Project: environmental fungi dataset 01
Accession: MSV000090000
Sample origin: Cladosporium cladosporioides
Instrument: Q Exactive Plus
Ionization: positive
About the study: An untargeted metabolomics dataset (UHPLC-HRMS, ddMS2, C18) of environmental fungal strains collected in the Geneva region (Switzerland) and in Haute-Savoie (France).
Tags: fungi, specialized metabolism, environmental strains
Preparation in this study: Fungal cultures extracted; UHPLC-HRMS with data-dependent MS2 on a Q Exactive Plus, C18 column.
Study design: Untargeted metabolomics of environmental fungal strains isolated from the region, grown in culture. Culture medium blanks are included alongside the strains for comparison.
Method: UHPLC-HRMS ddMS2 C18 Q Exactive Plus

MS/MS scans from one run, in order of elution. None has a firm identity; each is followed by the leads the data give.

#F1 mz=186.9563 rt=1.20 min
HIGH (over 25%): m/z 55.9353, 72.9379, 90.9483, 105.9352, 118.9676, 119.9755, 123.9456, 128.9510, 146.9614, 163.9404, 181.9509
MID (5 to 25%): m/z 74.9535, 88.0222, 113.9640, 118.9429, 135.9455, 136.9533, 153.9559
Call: Likely inorganic or metal-containing ion. Confidence 0.80.

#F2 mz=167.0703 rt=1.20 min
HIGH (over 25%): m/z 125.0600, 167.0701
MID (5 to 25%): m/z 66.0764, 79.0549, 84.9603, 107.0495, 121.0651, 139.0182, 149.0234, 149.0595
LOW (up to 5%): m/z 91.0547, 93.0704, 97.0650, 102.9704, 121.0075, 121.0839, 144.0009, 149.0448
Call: No annotation.

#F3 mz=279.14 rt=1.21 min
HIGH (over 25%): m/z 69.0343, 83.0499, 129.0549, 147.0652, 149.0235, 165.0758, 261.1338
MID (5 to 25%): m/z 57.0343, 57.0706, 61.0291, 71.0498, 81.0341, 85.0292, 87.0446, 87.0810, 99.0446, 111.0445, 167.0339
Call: Unassigned.
